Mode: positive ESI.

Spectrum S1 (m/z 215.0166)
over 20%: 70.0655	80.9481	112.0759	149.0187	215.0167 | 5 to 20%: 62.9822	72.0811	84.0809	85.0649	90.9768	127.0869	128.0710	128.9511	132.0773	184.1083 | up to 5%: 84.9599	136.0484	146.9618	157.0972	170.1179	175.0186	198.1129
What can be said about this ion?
Unknown. RT 0.4 min.

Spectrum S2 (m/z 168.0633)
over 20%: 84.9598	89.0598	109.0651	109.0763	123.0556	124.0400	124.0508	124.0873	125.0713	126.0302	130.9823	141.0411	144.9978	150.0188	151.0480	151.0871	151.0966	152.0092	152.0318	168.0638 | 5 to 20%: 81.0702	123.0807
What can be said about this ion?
Ion formula C6H11NNaO3+; adduct and structure open. This ion alone may not settle the call. Much of the strong signal is not assigned to this ion. RT 0.4 min.

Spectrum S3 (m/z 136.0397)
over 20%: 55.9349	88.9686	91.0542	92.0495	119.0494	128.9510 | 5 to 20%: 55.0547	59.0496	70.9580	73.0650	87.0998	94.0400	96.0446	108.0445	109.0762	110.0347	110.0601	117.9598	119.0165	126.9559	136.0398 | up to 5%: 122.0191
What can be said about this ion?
Ion formula probably C7H6NO2+. A better scan would help confirm this. Much of the strong signal is not assigned to this ion. RT 0.4 min.

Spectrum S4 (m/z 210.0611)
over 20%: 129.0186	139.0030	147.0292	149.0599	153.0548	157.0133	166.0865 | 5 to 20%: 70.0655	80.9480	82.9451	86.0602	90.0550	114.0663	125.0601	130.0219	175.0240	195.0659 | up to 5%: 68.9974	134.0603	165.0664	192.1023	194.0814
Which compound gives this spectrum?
[M+NH4]+ of C6H8O7, probably Citric acid, O=C(O)CC(O)(CC(=O)O)C(=O)O. Class: Carboxylic acids and derivatives. Confidence 0.71. RT 0.4 min.
Chance of each structure for C6H8O7 [M+NH4]+: 71% Citric acid, O=C(O)CC(O)(CC(=O)O)C(=O)O | 9% 2-(dioxiran-3-ylmethyl)-2-hydroxybutanedioic acid, O=C(O)CC(O)(CC1OO1)C(=O)O | 20% something else
Peaks: m/z 175.0240 C6H7O6+ loss of H2O + NH3 | m/z 157.0133 C6H5O5+ loss of 2 H2O + NH3 | m/z 147.0292 C5H7O5+ loss of CH5NO2 | m/z 129.0186 C5H5O4+ loss of CH7NO3

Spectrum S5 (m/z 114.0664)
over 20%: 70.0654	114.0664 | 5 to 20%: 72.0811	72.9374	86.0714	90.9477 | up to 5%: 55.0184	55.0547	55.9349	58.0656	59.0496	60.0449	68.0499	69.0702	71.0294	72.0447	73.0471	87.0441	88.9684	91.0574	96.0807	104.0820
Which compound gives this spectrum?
Ion formula C4H8N3O+; adduct and structure open. RT 0.4 min.

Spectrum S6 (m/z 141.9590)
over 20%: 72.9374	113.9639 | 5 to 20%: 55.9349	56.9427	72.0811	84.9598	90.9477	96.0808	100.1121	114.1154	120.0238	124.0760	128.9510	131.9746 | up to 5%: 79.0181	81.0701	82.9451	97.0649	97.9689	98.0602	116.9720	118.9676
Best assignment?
Likely inorganic or metal-containing ion. Confidence 0.80. RT 0.4 min.

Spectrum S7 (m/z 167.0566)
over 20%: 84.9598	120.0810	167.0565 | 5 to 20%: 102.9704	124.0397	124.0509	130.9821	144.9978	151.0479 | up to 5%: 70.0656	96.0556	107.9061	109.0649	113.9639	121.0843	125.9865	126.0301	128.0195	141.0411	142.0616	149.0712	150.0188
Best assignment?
Ion formula C6H7N4O2+; adduct and structure open. A better scan would help confirm this. RT 0.4 min.

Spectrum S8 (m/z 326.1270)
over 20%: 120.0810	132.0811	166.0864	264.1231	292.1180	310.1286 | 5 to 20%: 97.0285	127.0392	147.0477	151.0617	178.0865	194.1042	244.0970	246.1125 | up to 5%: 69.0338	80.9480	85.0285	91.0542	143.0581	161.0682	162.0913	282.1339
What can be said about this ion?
Ion formula C12H24NO7S+; adduct and structure open. A better scan would help confirm this. RT 0.5 min.

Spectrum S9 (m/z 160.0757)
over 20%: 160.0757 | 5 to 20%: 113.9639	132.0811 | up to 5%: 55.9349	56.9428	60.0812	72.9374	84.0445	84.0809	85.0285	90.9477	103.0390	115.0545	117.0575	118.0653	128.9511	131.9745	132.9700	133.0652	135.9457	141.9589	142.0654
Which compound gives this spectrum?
Ion formula C10H10NO+; adduct and structure open. RT 0.5 min.

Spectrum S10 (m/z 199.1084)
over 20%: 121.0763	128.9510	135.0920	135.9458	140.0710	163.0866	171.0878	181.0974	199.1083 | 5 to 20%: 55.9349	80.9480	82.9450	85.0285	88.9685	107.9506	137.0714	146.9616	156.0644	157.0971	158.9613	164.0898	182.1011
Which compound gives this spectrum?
Likely formula C9H14N2O3 ([M+H]+, ion C9H15N2O3+). Confidence 0.88. RT 0.5 min.
Chance of each structure for C9H14N2O3 [M+H]+: 25% 2-Methyl-3-(2',3',4'-trihydroxybutyl)pyrazine, Cc1nccnc1CC(O)C(O)CO | 17% 4-(6-methylpyrazin-2-yl)butane-1,2,3-triol, Cc1cncc(CC(O)C(O)CO)n1 | 58% something else
Peaks: m/z 199.1083 C9H15N2O3+ (precursor) | m/z 181.0974 C9H13N2O2+ loss of H2O | m/z 163.0866 C9H11N2O+ loss of 2 H2O | m/z 157.0971 C7H13N2O2+ loss of C2H2O | m/z 140.0710 C7H10NO2+ loss of C2H5NO | m/z 137.0714 C7H9N2O+ loss of C2H6O2 | m/z 135.0920 C8H11N2+ loss of CH2O2 + H2O | m/z 121.0763 C7H9N2+ loss of C2H6O3 | m/z 85.0285 C4H5O2+

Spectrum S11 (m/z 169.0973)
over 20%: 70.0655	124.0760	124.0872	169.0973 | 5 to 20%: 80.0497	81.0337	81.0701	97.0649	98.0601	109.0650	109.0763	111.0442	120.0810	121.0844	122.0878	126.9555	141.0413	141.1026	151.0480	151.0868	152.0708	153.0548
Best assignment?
Likely formula C8H12N2O2 ([M+H]+, ion C8H13N2O2+). Confidence 0.73. RT 0.5 min.
Chance of each structure for C8H12N2O2 [M+H]+: 20% Cyclo(-Ala-Pro), CC1N=C(O)C2CCCN2C1=O | 4% N-prop-2-enoylpyrrolidine-2-carboxamide, C=CC(=O)NC(=O)C1CCCN1 | 76% something else
Peaks: m/z 169.0973 C8H13N2O2+ (precursor) | m/z 152.0708 C8H10NO2+ loss of NH3 | m/z 151.0868 C8H11N2O+ loss of H2O | m/z 141.1026 C7H13N2O+ loss of CO | m/z 124.0760 C7H10NO+ loss of CH3NO | m/z 111.0442 C6H7O2+ loss of C2H6N2 | m/z 109.0763 C6H9N2+ loss of C2H4O2 | m/z 109.0650 C7H9O+ loss of CH4N2O | m/z 98.0601 C5H8NO+ loss of C3H5NO | m/z 97.0649 C6H9O+ loss of C2H4N2O | m/z 81.0701 C6H9+ loss of C2H4N2O2 | m/z 81.0337 C5H5O+ loss of C3H8N2O | m/z 80.0497 C5H6N+ loss of C3H7NO2 | m/z 70.0655 C4H8N+ loss of C4H5NO2

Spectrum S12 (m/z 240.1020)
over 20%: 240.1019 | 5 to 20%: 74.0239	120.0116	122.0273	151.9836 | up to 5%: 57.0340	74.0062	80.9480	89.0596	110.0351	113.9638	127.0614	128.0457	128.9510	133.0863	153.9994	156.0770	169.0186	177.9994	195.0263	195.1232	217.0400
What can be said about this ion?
Low-mass fragments fit 89.0596 C4H9O2+, 74.0239 C2H4NO2+. RT 0.5 min.

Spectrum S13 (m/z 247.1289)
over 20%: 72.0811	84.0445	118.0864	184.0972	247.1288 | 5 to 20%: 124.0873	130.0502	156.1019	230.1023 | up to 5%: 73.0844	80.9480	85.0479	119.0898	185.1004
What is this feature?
[M+H]+ of C10H18N2O5, probably gamma-glutamylvaline, CC(C)C(NC(=O)CCC(N)C(=O)O)C(=O)O. Class: Carboxylic acids and derivatives. Confidence 0.70. RT 0.5 min.
Chance of each structure for C10H18N2O5 [M+H]+: 70% gamma-glutamylvaline, CC(C)C(NC(=O)CCC(N)C(=O)O)C(=O)O | 4% 2-amino-5-[[(1S)-1-carboxybutyl]amino]-5-oxopentanoic acid, CCCC(NC(=O)CCC(N)C(=O)O)C(=O)O | 26% something else
Peaks: m/z 247.1288 C10H19N2O5+ (precursor) | m/z 230.1023 C10H16NO5+ loss of NH3 | m/z 184.0972 C9H14NO3+ loss of CH5NO2 | m/z 156.1019 C8H14NO2+ loss of C2H5NO3 | m/z 130.0502 C5H8NO3+ from *C(=O)CCC(N)C(=O)O | m/z 118.0864 C5H12NO2+ from *NC(C(=O)O)C(C)C | m/z 84.0445 C4H6NO+ | m/z 72.0811 C4H10N+ valine immonium

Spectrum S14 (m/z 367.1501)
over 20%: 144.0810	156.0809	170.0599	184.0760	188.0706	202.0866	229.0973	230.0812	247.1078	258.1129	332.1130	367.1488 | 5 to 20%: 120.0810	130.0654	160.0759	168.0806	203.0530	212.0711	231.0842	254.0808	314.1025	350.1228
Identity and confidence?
Formula candidates: C17H23N2O7+ (86% of fragment height). The first would be C17H22N2O7 as [M+H]+. If C17H23N2O7+: peaks explained: 332.1130 C17H18NO6+, 314.1025 C17H16NO5+, 258.1129 C15H16NO3+, 254.0808 C15H12NO3+, 247.1078 C13H15N2O3+, 230.0812 C13H12NO3+, 229.0973 C13H13N2O2+, 202.0866 C12H12NO2+, 188.0706 C11H10NO2+, 184.0760 C12H10NO+, 170.0599 C11H8NO+, 168.0806 C12H10N+, 160.0759 C10H10NO+, 156.0809 C11H10N+, 144.0810 C10H10N+, 130.0654 C9H8N+, 120.0810 C8H10N+. Neutral losses: NH3 to 350.1228, H2O + NH3 to 332.1130. RT 0.5 min.

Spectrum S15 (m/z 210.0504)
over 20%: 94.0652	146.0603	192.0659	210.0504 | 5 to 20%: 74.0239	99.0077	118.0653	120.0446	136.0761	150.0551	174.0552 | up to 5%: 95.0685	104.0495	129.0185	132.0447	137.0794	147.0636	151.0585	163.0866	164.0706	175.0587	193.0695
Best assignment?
Low-mass fragments fit 129.0185 C5H5O4+, 99.0077 C4H3O3+, 74.0239 C2H4NO2+. RT 0.5 min.

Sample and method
Organism: Homo sapiens
Mass spectrometer: Q Exactive
Study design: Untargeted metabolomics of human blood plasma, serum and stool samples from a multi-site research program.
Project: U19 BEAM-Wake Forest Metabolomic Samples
Tags: Serum, Plasma, Fecal
MassIVE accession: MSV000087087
